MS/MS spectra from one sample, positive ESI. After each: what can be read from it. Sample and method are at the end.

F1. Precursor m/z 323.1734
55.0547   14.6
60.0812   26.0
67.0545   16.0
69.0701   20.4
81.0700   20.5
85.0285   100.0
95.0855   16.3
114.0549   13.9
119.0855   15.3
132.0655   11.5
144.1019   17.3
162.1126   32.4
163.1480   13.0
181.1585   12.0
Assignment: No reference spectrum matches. No confident formula. Low-mass fragments fit 163.1480 C12H19+, 162.1126 C7H16NO3+, 144.1019 C7H14NO2+, 132.0655 C5H10NO3+, 119.0855 C9H11+, 114.0549 C5H8NO2+, 95.0855 C7H11+, 85.0285 C4H5O2+, 81.0700 C6H9+, 69.0701 C5H9+, 67.0545 C5H7+, 60.0812 C3H10N+, 55.0547 C4H7+. RT = 4.7 min

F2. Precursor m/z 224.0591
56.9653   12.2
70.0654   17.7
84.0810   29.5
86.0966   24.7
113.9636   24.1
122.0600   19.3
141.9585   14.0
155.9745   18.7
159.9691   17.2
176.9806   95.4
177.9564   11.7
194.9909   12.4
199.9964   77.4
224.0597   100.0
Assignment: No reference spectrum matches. No confident formula. Low-mass fragments fit 122.0600 C7H8NO+, 86.0966 C5H12N+, 84.0810 C5H10N+, 70.0654 C4H8N+. RT = 3.3 min

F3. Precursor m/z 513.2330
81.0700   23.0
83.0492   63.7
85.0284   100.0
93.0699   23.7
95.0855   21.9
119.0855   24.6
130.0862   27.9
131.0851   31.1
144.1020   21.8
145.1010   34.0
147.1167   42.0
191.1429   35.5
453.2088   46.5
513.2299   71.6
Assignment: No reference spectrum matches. No confident formula. Low-mass fragments fit 147.1167 C11H15+, 145.1010 C11H13+, 144.1020 C7H14NO2+, 131.0851 C10H11+, 130.0862 C6H12NO2+, 119.0855 C9H11+, 95.0855 C7H11+, 93.0699 C7H9+, 85.0284 C4H5O2+, 83.0492 C5H7O+, 81.0700 C6H9+. RT = 4.6 min

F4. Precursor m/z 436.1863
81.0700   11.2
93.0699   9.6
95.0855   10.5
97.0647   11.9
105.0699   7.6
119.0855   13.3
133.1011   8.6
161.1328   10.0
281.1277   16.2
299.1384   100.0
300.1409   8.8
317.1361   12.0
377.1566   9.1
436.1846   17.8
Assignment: Likely formula C24H25N3O5 ([M+H]+, ion C24H26N3O5+). Estimated probability 0.88. RT = 4.6 min.
Fragment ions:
- 81.0700 = C6H9+
- 93.0699 = C7H9+
- 95.0855 = C7H11+
- 97.0647 = C6H9O+
- 105.0699 = C8H9+
- 119.0855 = C9H11+
- 161.1328 = C12H17+
- 281.1277 = C17H17N2O2+
- 299.1384 = C17H19N2O3+
- 317.1361 = C16H19N3O4+•
- 436.1846 = C24H26N3O5+ precursor

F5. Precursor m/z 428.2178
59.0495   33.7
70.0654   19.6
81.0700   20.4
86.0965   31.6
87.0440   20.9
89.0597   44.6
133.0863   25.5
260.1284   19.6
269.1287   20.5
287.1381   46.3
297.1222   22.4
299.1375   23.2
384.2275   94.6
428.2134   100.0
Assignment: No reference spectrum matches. Formula candidates: C23H30N3O5+ 0.64. Top candidate: [M+H]+ of C23H29N3O5. Assuming C23H30N3O5+: fragments: 384.2275 C22H30N3O3+, 299.1375 C17H19N2O3+, 297.1222 C17H17N2O3+, 287.1381 C16H19N2O3+, 269.1287 C16H17N2O2+, 260.1284 C15H18NO3+, 87.0440 C4H7O2+, 86.0965 C5H12N+, 81.0700 C6H9+, 70.0654 C4H8N+, 59.0495 C3H7O+. Neutral losses: CO2 to 384.2275. RT = 4.2 min

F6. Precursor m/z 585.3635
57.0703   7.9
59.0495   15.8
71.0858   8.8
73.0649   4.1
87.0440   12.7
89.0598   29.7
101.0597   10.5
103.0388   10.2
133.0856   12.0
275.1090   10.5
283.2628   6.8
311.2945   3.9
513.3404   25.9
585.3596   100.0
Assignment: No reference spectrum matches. Formula candidates: C31H53O10+ 0.75. Assuming C31H53O10+: assigned ions: 513.3404 C28H49O8+, 311.2945 C20H39O2+, 283.2628 C18H35O2+, 103.0388 C4H7O3+, 101.0597 C5H9O2+, 89.0598 C4H9O2+, 87.0440 C4H7O2+, 73.0649 C4H9O+, 71.0858 C5H11+, 59.0495 C3H7O+, 57.0703 C4H9+. RT = 8.3 min

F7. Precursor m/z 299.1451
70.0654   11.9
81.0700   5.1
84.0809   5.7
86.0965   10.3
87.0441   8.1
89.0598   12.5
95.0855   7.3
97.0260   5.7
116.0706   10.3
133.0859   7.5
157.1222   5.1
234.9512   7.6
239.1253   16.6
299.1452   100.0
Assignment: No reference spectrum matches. No confident formula. Neutral losses: C2H4O2 to 239.1253. Low-mass fragments fit 157.1222 C9H17O2+, 116.0706 C5H10NO2+, 95.0855 C7H11+, 89.0598 C4H9O2+, 87.0441 C4H7O2+, 86.0965 C5H12N+, 84.0809 C5H10N+, 81.0700 C6H9+, 70.0654 C4H8N+. RT = 3.3 min

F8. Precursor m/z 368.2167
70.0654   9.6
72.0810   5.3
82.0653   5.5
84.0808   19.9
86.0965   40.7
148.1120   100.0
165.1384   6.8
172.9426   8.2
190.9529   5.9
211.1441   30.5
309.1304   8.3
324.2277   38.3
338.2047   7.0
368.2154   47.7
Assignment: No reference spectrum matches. Formula candidates: C18H30N3O5+ 0.08. Neutral losses: CO2 to 324.2277. Low-mass fragments fit 165.1384 C10H17N2+, 148.1120 C10H14N+, 86.0965 C5H12N+, 84.0808 C5H10N+, 82.0653 C5H8N+, 72.0810 C4H10N+, 70.0654 C4H8N+. RT = 3.4 min

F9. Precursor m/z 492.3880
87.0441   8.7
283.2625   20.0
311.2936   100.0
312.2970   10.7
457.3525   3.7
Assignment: Tentatively 2-[2-[2-(2-octadecanoyloxyethoxy)ethoxy]ethoxy]acetic acid, CCCCCCCCCCCCCCCCCC(=O)OCCOCCOCCOCC(=O)O or a related isomer (C26H50O7, [M+NH4]+). A better scan would help confirm this. Estimated probability 0.51. RT = 8.5 min.
Possible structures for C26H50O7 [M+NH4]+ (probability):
- 2-[2-[2-(2-octadecanoyloxyethoxy)ethoxy]ethoxy]acetic acid, CCCCCCCCCCCCCCCCCC(=O)OCCOCCOCCOCC(=O)O (51%)
- something else (49%)
Fragment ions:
- 87.0441 = C4H7O2+
- 283.2625 = C18H35O2+
- 311.2936 = C20H39O2+

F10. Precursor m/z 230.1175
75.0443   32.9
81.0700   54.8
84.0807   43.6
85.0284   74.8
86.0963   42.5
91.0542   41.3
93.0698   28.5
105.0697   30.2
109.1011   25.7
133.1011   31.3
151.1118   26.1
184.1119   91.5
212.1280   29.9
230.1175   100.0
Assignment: The ion is C14H16NO2+. A better scan would help confirm this. Estimated probability 0.96. RT = 4.4 min.
Fragment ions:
- 75.0443 = C3H7O2+
- 81.0700 = C6H9+
- 84.0807 = C5H10N+
- 85.0284 = C4H5O2+
- 91.0542 = C7H7+
- 93.0698 = C7H9+
- 105.0697 = C8H9+
- 109.1011 = C8H13+
- 184.1119 = C13H14N+
- 230.1175 = C14H16NO2+ precursor

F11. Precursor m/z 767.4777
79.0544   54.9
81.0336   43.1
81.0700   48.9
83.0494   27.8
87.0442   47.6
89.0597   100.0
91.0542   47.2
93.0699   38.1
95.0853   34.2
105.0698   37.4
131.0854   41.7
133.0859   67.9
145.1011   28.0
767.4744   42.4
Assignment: Likely formula C36H72O15 ([M+Na]+, ion C36H72NaO15+). A better scan would help confirm this. Estimated probability 0.71. RT = 5.9 min.
Possible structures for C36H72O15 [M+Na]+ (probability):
- CCCCCCCCCC(=O)OCCOCCOCCOCCOCCOCCOCCOCCOCCOCCOCCOCCOCCO (33%)
- something else (67%)
Fragment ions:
- 79.0544 = C6H7+
- 81.0336 = C5H5O+
- 81.0700 = C6H9+
- 83.0494 = C5H7O+
- 87.0442 = C4H7O2+
- 89.0597 = C4H9O2+
- 91.0542 = C7H7+
- 93.0699 = C7H9+
- 95.0853 = C7H11+
- 105.0698 = C8H9+
- 131.0854 = C10H11+
- 145.1011 = C11H13+
- 767.4744 = C36H72NaO15+ precursor

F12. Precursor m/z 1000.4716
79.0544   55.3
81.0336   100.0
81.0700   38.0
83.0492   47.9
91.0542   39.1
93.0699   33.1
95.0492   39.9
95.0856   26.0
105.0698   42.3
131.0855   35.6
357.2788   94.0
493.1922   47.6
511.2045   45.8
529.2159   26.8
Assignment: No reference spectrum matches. No confident formula. Low-mass fragments fit 131.0855 C10H11+, 105.0698 C8H9+, 95.0856 C7H11+, 95.0492 C6H7O+, 93.0699 C7H9+, 91.0542 C7H7+, 83.0492 C5H7O+, 81.0700 C6H9+, 81.0336 C5H5O+, 79.0544 C6H7+. RT = 4.6 min

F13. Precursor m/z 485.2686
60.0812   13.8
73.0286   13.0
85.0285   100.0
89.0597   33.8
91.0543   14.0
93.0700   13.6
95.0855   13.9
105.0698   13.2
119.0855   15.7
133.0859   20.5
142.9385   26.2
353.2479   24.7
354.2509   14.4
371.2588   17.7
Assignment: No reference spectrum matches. No confident formula. Low-mass fragments fit 119.0855 C9H11+, 105.0698 C8H9+, 95.0855 C7H11+, 93.0700 C7H9+, 91.0543 C7H7+, 89.0597 C4H9O2+, 85.0285 C4H5O2+, 73.0286 C3H5O2+, 60.0812 C3H10N+. RT = 4.3 min

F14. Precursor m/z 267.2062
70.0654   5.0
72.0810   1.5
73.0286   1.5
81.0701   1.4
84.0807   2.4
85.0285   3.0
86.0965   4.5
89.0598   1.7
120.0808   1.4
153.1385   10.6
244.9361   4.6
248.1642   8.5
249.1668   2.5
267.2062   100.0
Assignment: Tentative composition C15H27N2O2+. Estimated probability 0.57. RT = 3.5 min.
Fragment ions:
- 70.0654 = C4H8N+
- 72.0810 = C4H10N+
- 73.0286 = C3H5O2+
- 81.0701 = C6H9+
- 84.0807 = C5H10N+
- 85.0285 = C4H5O2+
- 86.0965 = C5H12N+
- 120.0808 = C8H10N+
- 153.1385 = C9H17N2+
- 267.2062 = C15H27N2O2+ precursor

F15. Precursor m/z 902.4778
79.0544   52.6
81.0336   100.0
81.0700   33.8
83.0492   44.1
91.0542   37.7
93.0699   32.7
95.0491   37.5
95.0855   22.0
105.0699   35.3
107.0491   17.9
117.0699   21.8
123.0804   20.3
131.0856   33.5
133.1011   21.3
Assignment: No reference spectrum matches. No confident formula. Low-mass fragments fit 131.0856 C10H11+, 123.0804 C8H11O+, 117.0699 C9H9+, 107.0491 C7H7O+, 105.0699 C8H9+, 95.0855 C7H11+, 95.0491 C6H7O+, 93.0699 C7H9+, 91.0542 C7H7+, 83.0492 C5H7O+, 81.0700 C6H9+, 81.0336 C5H5O+, 79.0544 C6H7+. RT = 5.0 min

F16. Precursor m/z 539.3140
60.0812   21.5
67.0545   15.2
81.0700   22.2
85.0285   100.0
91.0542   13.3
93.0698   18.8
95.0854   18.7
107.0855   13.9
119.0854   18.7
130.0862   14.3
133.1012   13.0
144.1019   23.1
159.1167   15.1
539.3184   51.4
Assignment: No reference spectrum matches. Formula candidates: C28H47N2O6S+ 0.61. Assuming C28H47N2O6S+: fragment formulas: 159.1167 C12H15+, 144.1019 C7H14NO2+, 130.0862 C6H12NO2+, 119.0854 C9H11+, 107.0855 C8H11+, 95.0854 C7H11+, 93.0698 C7H9+, 91.0542 C7H7+, 85.0285 C4H5O2+, 81.0700 C6H9+, 67.0545 C5H7+, 60.0812 C3H10N+. RT = 5.2 min

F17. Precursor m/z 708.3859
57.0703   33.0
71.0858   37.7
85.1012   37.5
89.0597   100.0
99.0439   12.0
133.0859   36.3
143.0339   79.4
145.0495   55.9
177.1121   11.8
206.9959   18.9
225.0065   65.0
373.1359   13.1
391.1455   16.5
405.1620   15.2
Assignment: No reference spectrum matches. No confident formula. Low-mass fragments fit 99.0439 C5H7O2+, 89.0597 C4H9O2+, 85.1012 C6H13+, 71.0858 C5H11+, 57.0703 C4H9+. RT = 5.3 min

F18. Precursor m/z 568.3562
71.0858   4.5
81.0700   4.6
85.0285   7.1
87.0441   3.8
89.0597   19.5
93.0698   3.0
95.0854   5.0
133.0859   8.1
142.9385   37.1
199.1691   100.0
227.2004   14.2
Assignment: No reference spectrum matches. No confident formula. Low-mass fragments fit 89.0597 C4H9O2+, 85.0285 C4H5O2+. RT = 5.9 min

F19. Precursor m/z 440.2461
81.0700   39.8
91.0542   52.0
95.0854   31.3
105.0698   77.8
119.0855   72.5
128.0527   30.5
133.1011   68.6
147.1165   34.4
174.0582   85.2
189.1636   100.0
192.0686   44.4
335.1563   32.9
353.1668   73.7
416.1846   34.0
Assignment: Likely formula C23H37NO5S ([M+H]+, ion C23H38NO5S+). Estimated probability 0.85. RT = 5.3 min.
Possible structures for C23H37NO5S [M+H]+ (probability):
- LTE4, CCCCCC=CCC=CC=CC=CC(SCC(N)C(=O)O)C(O)CCCC(=O)O (27%)
- something else (73%)
Fragment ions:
- 81.0700 = C6H9+
- 91.0542 = C7H7+
- 95.0854 = C7H11+
- 105.0698 = C8H9+
- 119.0855 = C9H11+
- 128.0527 = C6H10NS+
- 147.1165 = C11H15+
- 174.0582 = C7H12NO2S+
- 189.1636 = C14H21+
- 192.0686 = C7H14NO3S+
- 335.1563 = C18H25NO3S+•
- 353.1668 = C18H27NO4S+•

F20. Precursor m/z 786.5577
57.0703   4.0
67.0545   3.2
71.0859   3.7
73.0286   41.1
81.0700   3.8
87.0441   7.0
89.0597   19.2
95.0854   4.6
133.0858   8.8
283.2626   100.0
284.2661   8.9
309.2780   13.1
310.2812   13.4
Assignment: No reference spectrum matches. No confident formula. Low-mass fragments fit 89.0597 C4H9O2+, 87.0441 C4H7O2+, 73.0286 C3H5O2+. RT = 8.2 min

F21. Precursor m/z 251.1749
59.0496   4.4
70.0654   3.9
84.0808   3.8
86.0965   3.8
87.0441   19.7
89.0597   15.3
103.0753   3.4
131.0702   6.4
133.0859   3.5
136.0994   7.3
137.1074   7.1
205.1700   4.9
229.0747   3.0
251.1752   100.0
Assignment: Likely formula C14H22N2O2 ([M+H]+, ion C14H23N2O2+). Estimated probability 0.86. RT = 3.3 min.
Fragment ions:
- 59.0496 = C3H7O+
- 70.0654 = C4H8N+
- 84.0808 = C5H10N+
- 86.0965 = C5H12N+
- 87.0441 = C4H7O2+
- 103.0753 = C5H11O2+
- 136.0994 = C8H12N2+•
- 137.1074 = C8H13N2+
- 205.1700 = C13H21N2+
- 251.1752 = C14H23N2O2+ precursor

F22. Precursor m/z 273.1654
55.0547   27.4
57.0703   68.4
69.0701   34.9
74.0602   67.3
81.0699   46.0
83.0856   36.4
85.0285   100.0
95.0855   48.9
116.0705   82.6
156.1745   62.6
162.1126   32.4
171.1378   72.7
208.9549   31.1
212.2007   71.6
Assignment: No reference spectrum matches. No confident formula. Low-mass fragments fit 95.0855 C7H11+, 83.0856 C6H11+, 81.0699 C6H9+, 69.0701 C5H9+, 57.0703 C4H9+, 55.0547 C4H7+. RT = 5.0 min

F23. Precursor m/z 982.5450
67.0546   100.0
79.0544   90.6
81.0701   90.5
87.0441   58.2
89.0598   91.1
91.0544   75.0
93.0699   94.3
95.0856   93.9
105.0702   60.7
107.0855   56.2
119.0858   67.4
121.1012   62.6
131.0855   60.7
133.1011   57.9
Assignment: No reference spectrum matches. No confident formula. Low-mass fragments fit 131.0855 C10H11+, 121.1012 C9H13+, 119.0858 C9H11+, 107.0855 C8H11+, 105.0702 C8H9+, 95.0856 C7H11+, 93.0699 C7H9+, 91.0544 C7H7+, 89.0598 C4H9O2+, 87.0441 C4H7O2+, 81.0701 C6H9+, 79.0544 C6H7+, 67.0546 C5H7+. RT = 7.9 min

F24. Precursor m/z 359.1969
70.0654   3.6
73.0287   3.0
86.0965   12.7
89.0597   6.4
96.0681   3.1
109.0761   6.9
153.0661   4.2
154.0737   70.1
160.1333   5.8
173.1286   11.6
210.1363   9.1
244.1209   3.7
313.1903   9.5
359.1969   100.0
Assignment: Tentative composition C20H27N2O4+. Estimated probability 0.68. RT = 3.6 min.
Fragment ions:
- 70.0654 = C4H8N+
- 73.0287 = C3H5O2+
- 86.0965 = C5H12N+
- 109.0761 = C6H9N2+
- 153.0661 = C7H9N2O2+
- 154.0737 = C7H10N2O2+•
- 160.1333 = C8H18NO2+
- 173.1286 = C8H17N2O2+
- 210.1363 = C11H18N2O2+•
- 313.1903 = C19H25N2O2+
- 359.1969 = C20H27N2O4+ precursor

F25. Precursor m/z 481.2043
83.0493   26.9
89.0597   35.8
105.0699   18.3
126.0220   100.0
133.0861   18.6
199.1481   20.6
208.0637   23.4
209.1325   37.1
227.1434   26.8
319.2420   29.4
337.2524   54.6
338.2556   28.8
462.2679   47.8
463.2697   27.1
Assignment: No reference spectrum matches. No confident formula. Low-mass fragments fit 105.0699 C8H9+, 89.0597 C4H9O2+, 83.0493 C5H7O+. RT = 4.0 min

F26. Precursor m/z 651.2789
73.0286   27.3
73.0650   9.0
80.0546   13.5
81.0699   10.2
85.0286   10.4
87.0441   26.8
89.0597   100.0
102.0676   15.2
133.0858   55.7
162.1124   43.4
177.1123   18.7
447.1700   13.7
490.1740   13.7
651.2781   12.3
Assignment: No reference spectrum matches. No confident formula. Low-mass fragments fit 162.1124 C7H16NO3+, 89.0597 C4H9O2+, 87.0441 C4H7O2+, 85.0286 C4H5O2+, 81.0699 C6H9+, 73.0650 C4H9O+, 73.0286 C3H5O2+. RT = 4.5 min

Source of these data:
Source: Homo sapiens
Instrument: Q Exactive
Study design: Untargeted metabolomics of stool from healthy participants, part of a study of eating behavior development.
Material: stool
Extract: ethanol-water (9:1)
Method: C18 RP-UHPLC, Q Exactive, positive mode
Clinical group: healthy
Study: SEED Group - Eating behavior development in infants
